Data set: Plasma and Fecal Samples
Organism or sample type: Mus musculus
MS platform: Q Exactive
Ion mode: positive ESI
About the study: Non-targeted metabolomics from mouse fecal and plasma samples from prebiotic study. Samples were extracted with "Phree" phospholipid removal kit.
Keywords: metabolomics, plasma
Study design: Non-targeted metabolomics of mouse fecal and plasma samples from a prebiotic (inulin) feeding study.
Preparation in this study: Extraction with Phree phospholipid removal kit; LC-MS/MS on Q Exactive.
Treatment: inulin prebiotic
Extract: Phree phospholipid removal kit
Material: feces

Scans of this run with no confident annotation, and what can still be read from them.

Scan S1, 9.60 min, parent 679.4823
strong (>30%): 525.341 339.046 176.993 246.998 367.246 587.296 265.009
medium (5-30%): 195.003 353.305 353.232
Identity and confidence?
Unknown.

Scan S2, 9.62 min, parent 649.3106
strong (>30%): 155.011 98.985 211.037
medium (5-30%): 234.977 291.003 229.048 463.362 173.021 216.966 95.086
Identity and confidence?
Ion formula probably C27H55O13P2+. Likely class: Glycerophospholipids. Estimated probability 0.61.
Peaks: 95.086 C7H11+; 98.985 H4O4P+; 155.011 C3H8O5P+; 173.021 C3H10O6P+; 211.037 C6H12O6P+; 216.966 C3H7O7P2+; 229.048 C6H14O7P+; 234.977 C3H9O8P2+; 291.003 C6H13O9P2+

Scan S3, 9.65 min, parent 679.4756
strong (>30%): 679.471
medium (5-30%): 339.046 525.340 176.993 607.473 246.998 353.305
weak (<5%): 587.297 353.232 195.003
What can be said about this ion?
Not annotated.

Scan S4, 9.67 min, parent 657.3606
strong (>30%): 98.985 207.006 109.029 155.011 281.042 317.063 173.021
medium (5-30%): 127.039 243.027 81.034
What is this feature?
By mass alone: 109.029 C6H5O2+, 81.034 C5H5O+. Tentative formulas, best first: C35H54NaO10+ 0.19.

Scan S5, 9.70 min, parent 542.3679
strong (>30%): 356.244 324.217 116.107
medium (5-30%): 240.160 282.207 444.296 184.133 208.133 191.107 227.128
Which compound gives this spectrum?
Tentative formulas, best first: C29H52NO8+ 0.89. The first would be C29H51NO8 as [M+H]+. Assuming C29H52NO8+: main product ions: 444.296 C23H42NO7+, 356.244 C19H34NO5+, 324.217 C18H30NO4+, 282.207 C16H28NO3+, 240.160 C13H22NO3+, 227.128 C12H19O4+, 208.133 C12H18NO2+, 191.107 C12H15O2+, 184.133 C10H18NO2+, 116.107 C6H14NO+.

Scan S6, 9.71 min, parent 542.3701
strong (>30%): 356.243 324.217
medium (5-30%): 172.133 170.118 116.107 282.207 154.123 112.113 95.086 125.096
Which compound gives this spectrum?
Tentative formulas, best first: C29H52NO8+ 0.76. Assuming C29H52NO8+: peaks explained: 356.243 C19H34NO5+, 324.217 C18H30NO4+, 282.207 C16H28NO3+, 172.133 C9H18NO2+, 170.118 C9H16NO2+, 154.123 C9H16NO+, 125.096 C8H13O+, 116.107 C6H14NO+, 112.113 C7H14N+, 95.086 C7H11+.

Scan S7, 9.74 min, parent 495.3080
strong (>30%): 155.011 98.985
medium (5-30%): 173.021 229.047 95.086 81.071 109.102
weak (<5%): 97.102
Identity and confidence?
Likely formula C24H47O8P ([M+H]+, ion C24H48O8P+). Estimated probability 0.99.
Peaks: 81.071 C6H9+; 95.086 C7H11+; 97.102 C7H13+; 98.985 H4O4P+; 109.102 C8H13+; 155.011 C3H8O5P+; 173.021 C3H10O6P+; 229.047 C6H14O7P+

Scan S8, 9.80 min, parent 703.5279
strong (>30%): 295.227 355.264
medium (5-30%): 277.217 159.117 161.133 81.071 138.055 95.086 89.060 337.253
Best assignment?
Tentative formulas, best first: C39H76O8P+ 0.76; C41H71N2O7+ 0.13. The first would be C39H75O8P as [M+H]+. Assuming C39H76O8P+: assigned ions: 337.253 C24H33O+, 295.227 C18H31O3+, 277.217 C18H29O2+, 161.133 C12H17+, 159.117 C12H15+, 95.086 C7H11+, 81.071 C6H9+.

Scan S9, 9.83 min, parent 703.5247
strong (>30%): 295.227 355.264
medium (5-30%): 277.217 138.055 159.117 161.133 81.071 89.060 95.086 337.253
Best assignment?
By mass alone: 161.133 C12H17+, 159.117 C12H15+, 95.086 C7H11+, 89.060 C4H9O2+, 81.071 C6H9+. Tentative formulas, best first: C41H71N2O7+ 0.22.

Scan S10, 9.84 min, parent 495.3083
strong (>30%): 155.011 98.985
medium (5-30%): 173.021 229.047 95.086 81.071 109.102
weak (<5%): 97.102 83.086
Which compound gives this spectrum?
Likely formula C24H47O8P ([M+H]+, ion C24H48O8P+). Estimated probability 0.99.
Peaks: 81.071 C6H9+; 83.086 C6H11+; 95.086 C7H11+; 97.102 C7H13+; 98.985 H4O4P+; 109.102 C8H13+; 155.011 C3H8O5P+; 173.021 C3H10O6P+; 229.047 C6H14O7P+

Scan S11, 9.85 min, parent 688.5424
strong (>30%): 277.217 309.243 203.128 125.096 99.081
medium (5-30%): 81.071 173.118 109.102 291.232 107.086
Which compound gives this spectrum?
By mass alone: 125.096 C8H13O+, 109.102 C8H13+, 107.086 C8H11+, 99.081 C6H11O+, 81.071 C6H9+. Tentative formulas, best first: C42H75NO4P+ 0.18.

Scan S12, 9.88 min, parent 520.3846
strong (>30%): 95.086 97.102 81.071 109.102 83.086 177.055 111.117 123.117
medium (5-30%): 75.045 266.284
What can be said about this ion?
Ion formula probably C27H54NO8+. This ion alone may not settle the call. Estimated probability 0.74.
Peaks: 75.045 C3H7O2+; 81.071 C6H9+; 83.086 C6H11+; 95.086 C7H11+; 97.102 C7H13+; 109.102 C8H13+; 111.117 C8H15+; 123.117 C9H15+; 177.055 C10H9O3+; 266.284 C18H36N+

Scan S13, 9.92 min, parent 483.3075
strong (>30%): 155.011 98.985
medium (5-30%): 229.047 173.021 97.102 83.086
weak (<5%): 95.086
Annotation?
Tentatively the lipid LPG O-17:1 (C23H47O8P, [M+H]+). Estimated probability 0.55.
Peaks: 83.086 C6H11+; 95.086 C7H11+; 97.102 C7H13+; 98.985 H4O4P+; 155.011 C3H8O5P+; 173.021 C3H10O6P+; 229.047 C6H14O7P+

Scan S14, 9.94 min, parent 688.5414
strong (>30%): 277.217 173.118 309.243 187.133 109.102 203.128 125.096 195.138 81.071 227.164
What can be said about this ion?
By mass alone: 125.096 C8H13O+, 109.102 C8H13+, 81.071 C6H9+.

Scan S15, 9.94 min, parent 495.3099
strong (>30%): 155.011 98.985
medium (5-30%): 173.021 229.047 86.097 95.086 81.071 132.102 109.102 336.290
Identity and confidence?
By mass alone: 109.102 C8H13+, 95.086 C7H11+, 86.097 C5H12N+, 81.071 C6H9+.
